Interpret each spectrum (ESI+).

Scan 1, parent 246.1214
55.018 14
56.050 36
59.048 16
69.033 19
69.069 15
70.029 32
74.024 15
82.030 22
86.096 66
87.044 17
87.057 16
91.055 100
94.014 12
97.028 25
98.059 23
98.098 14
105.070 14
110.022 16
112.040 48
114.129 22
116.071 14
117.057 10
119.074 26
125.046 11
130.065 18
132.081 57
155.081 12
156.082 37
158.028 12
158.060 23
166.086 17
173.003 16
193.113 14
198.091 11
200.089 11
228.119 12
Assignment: By mass alone: 132.081 C9H10N+, 116.071 C5H10NO2+, 112.040 C5H6NO2+, 105.070 C8H9+, 91.055 C7H7+, 87.044 C4H7O2+, 86.096 C5H12N+, 74.024 C2H4NO2+, 70.029 C3H4NO+, 69.069 C5H9+, 59.048 C3H7O+, 56.050 C3H6N+, 55.018 C3H3O+. Possible markers: 91.055 (benzyl or tropylium), 86.096 (leucine or isoleucine immonium).

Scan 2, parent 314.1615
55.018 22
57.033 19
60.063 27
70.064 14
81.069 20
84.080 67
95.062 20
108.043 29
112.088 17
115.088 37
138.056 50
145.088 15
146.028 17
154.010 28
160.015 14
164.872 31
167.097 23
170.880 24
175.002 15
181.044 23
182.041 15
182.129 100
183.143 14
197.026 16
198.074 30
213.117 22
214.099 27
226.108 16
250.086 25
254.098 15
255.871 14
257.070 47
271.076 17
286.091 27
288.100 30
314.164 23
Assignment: By mass alone: 138.056 C7H8NO2+, 84.080 C5H10N+, 70.064 C4H8N+, 57.033 C3H5O+, 55.018 C3H3O+. Possible markers: 84.080 (lysine or pipecolate immonium). Candidate ion formulas, none certain: C15H24NO6+ (39% of fragment height).

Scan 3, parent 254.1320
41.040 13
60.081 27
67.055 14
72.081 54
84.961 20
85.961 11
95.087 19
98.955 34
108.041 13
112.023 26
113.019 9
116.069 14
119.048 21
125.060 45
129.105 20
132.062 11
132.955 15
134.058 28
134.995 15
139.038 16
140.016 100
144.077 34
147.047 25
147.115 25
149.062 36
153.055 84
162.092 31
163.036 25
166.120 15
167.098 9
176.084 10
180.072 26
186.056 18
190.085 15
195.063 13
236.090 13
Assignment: By mass alone: 116.069 C5H10NO2+, 95.087 C7H11+, 72.081 C4H10N+, 67.055 C5H7+, 60.081 C3H10N+.

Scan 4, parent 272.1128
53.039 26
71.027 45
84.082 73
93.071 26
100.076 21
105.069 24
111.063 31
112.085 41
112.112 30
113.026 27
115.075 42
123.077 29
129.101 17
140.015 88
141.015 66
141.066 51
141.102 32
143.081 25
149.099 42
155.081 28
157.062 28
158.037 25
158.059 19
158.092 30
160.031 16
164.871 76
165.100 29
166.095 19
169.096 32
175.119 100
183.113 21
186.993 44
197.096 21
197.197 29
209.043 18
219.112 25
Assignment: By mass alone: 112.112 C7H14N+, 93.071 C7H9+, 53.039 C4H5+.

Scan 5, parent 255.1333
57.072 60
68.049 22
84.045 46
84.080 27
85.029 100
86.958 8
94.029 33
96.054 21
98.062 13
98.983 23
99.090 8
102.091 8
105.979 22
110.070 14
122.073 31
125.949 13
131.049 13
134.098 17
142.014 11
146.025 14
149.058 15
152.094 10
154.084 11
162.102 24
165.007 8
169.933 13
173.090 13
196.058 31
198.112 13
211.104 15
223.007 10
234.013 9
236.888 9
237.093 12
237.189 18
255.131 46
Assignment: By mass alone: 142.014 C5H4NO4+, 85.029 C4H5O2+, 84.080 C5H10N+, 84.045 C4H6NO+, 68.049 C4H6N+. Possible markers: 84.080 (lysine or pipecolate immonium), 84.045 (glutamate or glutamine fragment).

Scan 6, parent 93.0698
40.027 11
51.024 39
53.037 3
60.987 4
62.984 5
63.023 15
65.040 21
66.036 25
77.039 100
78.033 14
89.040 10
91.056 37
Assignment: Neutral losses: C3H6 to 51.024. By mass alone: 77.039 C6H5+, 63.023 C5H3+, 51.024 C4H3+.

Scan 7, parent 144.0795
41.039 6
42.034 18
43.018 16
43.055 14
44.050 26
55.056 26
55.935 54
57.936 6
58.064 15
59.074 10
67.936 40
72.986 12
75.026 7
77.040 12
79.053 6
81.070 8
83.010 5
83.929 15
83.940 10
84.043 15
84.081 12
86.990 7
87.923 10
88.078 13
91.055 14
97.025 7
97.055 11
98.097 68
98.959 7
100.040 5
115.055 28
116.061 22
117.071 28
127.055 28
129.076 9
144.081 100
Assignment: By mass alone: 115.055 C9H7+, 91.055 C7H7+, 81.070 C6H9+, 44.050 C2H6N+, 43.055 C3H7+, 42.034 C2H4N+, 41.039 C3H5+. Possible markers: 91.055 (benzyl or tropylium).

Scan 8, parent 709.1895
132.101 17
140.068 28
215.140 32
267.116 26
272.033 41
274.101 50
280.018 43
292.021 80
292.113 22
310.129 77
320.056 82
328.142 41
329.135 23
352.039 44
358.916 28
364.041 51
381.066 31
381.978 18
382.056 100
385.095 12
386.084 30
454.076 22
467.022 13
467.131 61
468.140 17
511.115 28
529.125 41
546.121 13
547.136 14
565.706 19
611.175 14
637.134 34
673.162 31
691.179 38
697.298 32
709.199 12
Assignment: Neutral losses: H2O to 691.179, C6H10O5 to 547.136, C6H12O6 to 529.125. Candidate ion formulas, none certain: C34H33N2O15+ (92% of fragment height).

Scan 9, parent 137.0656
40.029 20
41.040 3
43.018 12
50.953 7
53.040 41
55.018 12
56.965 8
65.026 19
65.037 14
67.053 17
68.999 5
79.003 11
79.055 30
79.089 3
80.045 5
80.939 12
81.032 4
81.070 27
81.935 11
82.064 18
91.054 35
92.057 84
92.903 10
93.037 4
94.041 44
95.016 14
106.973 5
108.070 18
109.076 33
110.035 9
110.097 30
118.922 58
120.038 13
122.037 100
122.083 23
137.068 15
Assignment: Neutral losses: NH3 to 120.038.

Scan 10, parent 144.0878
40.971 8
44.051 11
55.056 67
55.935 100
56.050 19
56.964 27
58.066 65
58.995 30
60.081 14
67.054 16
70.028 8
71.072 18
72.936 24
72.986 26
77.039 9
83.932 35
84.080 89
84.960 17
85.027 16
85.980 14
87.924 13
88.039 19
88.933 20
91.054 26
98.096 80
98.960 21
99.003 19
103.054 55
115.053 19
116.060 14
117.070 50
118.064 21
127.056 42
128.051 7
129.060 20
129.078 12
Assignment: By mass alone: 98.096 C6H12N+, 88.039 C3H6NO2+, 84.080 C5H10N+, 70.028 C3H4NO+, 67.054 C5H7+. Possible markers: 84.080 (lysine or pipecolate immonium).

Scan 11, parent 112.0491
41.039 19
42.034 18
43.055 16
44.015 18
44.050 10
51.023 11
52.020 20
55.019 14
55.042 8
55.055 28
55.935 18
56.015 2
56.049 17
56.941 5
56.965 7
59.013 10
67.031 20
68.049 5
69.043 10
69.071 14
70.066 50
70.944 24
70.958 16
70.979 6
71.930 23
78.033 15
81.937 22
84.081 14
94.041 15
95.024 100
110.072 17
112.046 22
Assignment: By mass alone: 69.043 C3H5N2+, 56.049 C3H6N+, 44.050 C2H6N+, 43.055 C3H7+, 42.034 C2H4N+.

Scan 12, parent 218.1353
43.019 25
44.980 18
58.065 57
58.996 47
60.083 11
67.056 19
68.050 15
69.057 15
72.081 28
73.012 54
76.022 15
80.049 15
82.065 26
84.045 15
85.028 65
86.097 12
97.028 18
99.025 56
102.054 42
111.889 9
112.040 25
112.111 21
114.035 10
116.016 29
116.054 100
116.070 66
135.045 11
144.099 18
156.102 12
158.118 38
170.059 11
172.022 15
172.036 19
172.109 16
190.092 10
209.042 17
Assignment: Unassigned.

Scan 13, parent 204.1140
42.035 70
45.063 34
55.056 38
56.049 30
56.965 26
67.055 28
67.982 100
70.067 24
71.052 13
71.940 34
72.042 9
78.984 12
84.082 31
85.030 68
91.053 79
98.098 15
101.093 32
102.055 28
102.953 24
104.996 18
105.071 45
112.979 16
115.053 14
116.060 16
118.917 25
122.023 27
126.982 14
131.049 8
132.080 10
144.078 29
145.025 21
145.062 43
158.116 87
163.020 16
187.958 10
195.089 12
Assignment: By mass alone: 84.082 C5H10N+, 67.055 C5H7+, 56.049 C3H6N+, 42.035 C2H4N+. Possible markers: 84.082 (lysine or pipecolate immonium).

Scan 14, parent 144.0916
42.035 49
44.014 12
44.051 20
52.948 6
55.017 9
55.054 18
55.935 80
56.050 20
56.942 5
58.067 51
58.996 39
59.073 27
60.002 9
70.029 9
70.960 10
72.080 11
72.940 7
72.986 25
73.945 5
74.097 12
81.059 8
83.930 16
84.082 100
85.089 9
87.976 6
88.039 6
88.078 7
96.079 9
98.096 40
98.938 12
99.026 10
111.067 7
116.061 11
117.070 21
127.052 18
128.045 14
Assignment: By mass alone: 117.070 C9H9+, 84.082 C5H10N+, 74.097 C4H12N+. Possible markers: 84.082 (lysine or pipecolate immonium).

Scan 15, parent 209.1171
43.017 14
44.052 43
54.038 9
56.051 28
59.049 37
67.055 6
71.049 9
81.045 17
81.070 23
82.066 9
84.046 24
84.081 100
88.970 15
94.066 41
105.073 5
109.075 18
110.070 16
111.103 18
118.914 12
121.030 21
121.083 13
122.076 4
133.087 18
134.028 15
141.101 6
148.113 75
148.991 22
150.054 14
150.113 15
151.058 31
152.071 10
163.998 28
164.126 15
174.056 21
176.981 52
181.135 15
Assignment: By mass alone: 148.113 C10H14N+, 84.081 C5H10N+, 81.070 C6H9+, 67.055 C5H7+, 59.049 C3H7O+, 43.017 C2H3O+. Possible markers: 84.081 (lysine or pipecolate immonium).

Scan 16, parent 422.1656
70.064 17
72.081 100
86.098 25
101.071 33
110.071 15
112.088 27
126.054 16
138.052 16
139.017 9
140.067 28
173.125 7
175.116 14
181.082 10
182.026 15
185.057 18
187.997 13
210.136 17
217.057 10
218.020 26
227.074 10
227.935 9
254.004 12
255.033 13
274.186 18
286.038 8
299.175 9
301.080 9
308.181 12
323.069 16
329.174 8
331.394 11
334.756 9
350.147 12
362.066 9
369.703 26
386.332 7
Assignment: By mass alone: 101.071 C4H9N2O+, 72.081 C4H10N+, 70.064 C4H8N+. Possible markers: 70.064 (proline immonium).

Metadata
Sample origin: Homo sapiens
Acquired on: 6545 Q-TOF LC/MS
Study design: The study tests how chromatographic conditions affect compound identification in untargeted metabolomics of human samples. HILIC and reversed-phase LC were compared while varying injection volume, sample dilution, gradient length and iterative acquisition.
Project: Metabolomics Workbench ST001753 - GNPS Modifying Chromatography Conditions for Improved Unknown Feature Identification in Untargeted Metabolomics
